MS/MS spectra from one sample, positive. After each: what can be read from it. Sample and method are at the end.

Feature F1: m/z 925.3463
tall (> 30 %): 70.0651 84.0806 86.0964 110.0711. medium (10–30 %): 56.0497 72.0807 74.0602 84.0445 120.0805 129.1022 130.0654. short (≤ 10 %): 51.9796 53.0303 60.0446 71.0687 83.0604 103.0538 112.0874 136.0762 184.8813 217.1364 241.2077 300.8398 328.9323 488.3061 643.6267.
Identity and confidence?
Small ions: 136.0762 C8H10NO+, 130.0654 C9H8N+, 110.0711 C5H8N3+, 103.0538 C8H7+, 86.0964 C5H12N+, 84.0806 C5H10N+, 84.0445 C4H6NO+, 83.0604 C4H7N2+, 74.0602 C3H8NO+, 72.0807 C4H10N+, 70.0651 C4H8N+, 60.0446 C2H6NO+, 56.0497 C3H6N+. Often a marker: 110.0711 (histidine immonium), 86.0964 (leucine or isoleucine immonium), 84.0806 (lysine or pipecolate immonium); isomers are possible. No formula scored well. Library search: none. RT 6.1 min.

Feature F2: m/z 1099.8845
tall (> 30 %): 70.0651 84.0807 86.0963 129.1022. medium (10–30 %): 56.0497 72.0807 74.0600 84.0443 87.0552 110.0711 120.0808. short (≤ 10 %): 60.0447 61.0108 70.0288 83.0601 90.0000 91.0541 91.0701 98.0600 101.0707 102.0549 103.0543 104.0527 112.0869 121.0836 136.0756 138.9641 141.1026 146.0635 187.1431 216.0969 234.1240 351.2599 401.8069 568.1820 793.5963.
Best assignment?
Small ions: 136.0756 C8H10NO+, 110.0711 C5H8N3+, 102.0549 C4H8NO2+, 101.0707 C4H9N2O+, 87.0552 C3H7N2O+, 86.0963 C5H12N+, 84.0807 C5H10N+, 84.0443 C4H6NO+, 74.0600 C3H8NO+, 72.0807 C4H10N+, 70.0651 C4H8N+, 56.0497 C3H6N+. Often a marker: 86.0963 (leucine or isoleucine immonium), 84.0807 (lysine or pipecolate immonium), 84.0443 (glutamate or glutamine fragment); isomers are possible. No formula scored well. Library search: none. RT 6.0 min.

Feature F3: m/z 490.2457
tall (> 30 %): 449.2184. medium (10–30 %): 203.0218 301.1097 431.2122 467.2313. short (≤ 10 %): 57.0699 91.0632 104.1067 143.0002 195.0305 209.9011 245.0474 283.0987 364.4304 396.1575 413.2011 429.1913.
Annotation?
Candidate ion formulas, none certain: C21H43NNaO6P2+ 0.11. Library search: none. RT 6.8 min.

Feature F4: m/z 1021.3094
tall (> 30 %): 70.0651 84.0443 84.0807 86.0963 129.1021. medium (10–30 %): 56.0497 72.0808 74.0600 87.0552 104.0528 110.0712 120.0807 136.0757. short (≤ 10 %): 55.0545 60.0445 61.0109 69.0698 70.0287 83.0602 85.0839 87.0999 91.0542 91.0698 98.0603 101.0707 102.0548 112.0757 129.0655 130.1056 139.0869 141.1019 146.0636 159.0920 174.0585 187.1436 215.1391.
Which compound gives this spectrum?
Small ions: 136.0757 C8H10NO+, 110.0712 C5H8N3+, 102.0548 C4H8NO2+, 101.0707 C4H9N2O+, 91.0542 C7H7+, 87.0552 C3H7N2O+, 86.0963 C5H12N+, 84.0807 C5H10N+, 84.0443 C4H6NO+, 83.0602 C4H7N2+, 74.0600 C3H8NO+, 72.0808 C4H10N+, 70.0651 C4H8N+, 70.0287 C3H4NO+, 69.0698 C5H9+, 60.0445 C2H6NO+, 56.0497 C3H6N+. Often a marker: 110.0712 (histidine immonium), 86.0963 (leucine or isoleucine immonium), 84.0807 (lysine or pipecolate immonium); isomers are possible. No formula scored well. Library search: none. RT 5.9 min.

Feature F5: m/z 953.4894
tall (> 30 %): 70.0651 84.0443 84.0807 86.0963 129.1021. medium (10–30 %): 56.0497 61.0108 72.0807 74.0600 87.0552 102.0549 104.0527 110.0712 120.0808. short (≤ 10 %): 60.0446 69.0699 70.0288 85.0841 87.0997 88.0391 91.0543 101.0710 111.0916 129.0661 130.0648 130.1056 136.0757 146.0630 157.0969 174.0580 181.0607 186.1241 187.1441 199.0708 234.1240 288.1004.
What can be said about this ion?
Small ions: 136.0757 C8H10NO+, 110.0712 C5H8N3+, 102.0549 C4H8NO2+, 101.0710 C4H9N2O+, 87.0552 C3H7N2O+, 86.0963 C5H12N+, 84.0807 C5H10N+, 84.0443 C4H6NO+, 74.0600 C3H8NO+, 72.0807 C4H10N+, 70.0651 C4H8N+, 69.0699 C5H9+, 60.0446 C2H6NO+, 56.0497 C3H6N+. Often a marker: 86.0963 (leucine or isoleucine immonium), 84.0807 (lysine or pipecolate immonium), 84.0443 (glutamate or glutamine fragment); isomers are possible. No formula scored well. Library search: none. RT 6.5 min.

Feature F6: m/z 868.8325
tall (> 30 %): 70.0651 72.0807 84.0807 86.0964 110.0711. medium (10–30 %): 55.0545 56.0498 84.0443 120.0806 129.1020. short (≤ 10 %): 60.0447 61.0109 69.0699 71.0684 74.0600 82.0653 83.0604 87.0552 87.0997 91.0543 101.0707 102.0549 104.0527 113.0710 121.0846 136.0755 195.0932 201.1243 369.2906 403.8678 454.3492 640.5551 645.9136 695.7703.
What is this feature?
Small ions: 136.0755 C8H10NO+, 110.0711 C5H8N3+, 102.0549 C4H8NO2+, 101.0707 C4H9N2O+, 91.0543 C7H7+, 86.0964 C5H12N+, 84.0807 C5H10N+, 84.0443 C4H6NO+, 74.0600 C3H8NO+, 72.0807 C4H10N+, 70.0651 C4H8N+, 69.0699 C5H9+, 56.0498 C3H6N+, 55.0545 C4H7+. Often a marker: 110.0711 (histidine immonium), 86.0964 (leucine or isoleucine immonium), 84.0807 (lysine or pipecolate immonium); isomers are possible. No formula scored well. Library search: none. RT 5.9 min.

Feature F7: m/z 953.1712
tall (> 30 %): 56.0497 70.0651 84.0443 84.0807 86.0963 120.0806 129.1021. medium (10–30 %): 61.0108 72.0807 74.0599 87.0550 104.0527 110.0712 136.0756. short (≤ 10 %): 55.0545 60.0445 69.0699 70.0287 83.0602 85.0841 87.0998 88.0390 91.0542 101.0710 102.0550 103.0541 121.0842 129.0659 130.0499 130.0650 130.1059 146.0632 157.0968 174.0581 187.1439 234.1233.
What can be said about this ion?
Small ions: 136.0756 C8H10NO+, 110.0712 C5H8N3+, 102.0550 C4H8NO2+, 101.0710 C4H9N2O+, 87.0550 C3H7N2O+, 86.0963 C5H12N+, 84.0807 C5H10N+, 84.0443 C4H6NO+, 74.0599 C3H8NO+, 72.0807 C4H10N+, 70.0651 C4H8N+, 70.0287 C3H4NO+, 69.0699 C5H9+, 60.0445 C2H6NO+, 56.0497 C3H6N+. Often a marker: 86.0963 (leucine or isoleucine immonium), 84.0807 (lysine or pipecolate immonium), 84.0443 (glutamate or glutamine fragment); isomers are possible. No formula scored well. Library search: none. RT 6.1 min.

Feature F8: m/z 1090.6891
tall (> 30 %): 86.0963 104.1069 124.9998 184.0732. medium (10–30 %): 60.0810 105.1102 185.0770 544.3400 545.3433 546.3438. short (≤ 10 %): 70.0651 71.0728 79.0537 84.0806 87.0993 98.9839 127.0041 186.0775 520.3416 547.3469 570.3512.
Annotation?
Small ions: 104.1069 C5H14NO+, 86.0963 C5H12N+, 60.0810 C3H10N+. Often a marker: 104.1069 (choline); isomers are possible. No formula scored well. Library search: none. RT 7.3 min.

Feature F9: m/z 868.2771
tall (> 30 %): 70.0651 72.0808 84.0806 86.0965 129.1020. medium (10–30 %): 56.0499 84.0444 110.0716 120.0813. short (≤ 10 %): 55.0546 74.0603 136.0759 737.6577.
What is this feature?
Small ions: 136.0759 C8H10NO+, 86.0965 C5H12N+, 84.0806 C5H10N+, 84.0444 C4H6NO+, 74.0603 C3H8NO+, 72.0808 C4H10N+, 70.0651 C4H8N+, 56.0499 C3H6N+, 55.0546 C4H7+. Often a marker: 86.0965 (leucine or isoleucine immonium), 84.0806 (lysine or pipecolate immonium), 84.0444 (glutamate or glutamine fragment); isomers are possible. No formula scored well. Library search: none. RT 6.2 min.

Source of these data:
Sample origin: Mus musculus
MS platform: Q Exactive
Extract: 70% methanol
Material: liver
Study: BAAT knockout mouse metabolome
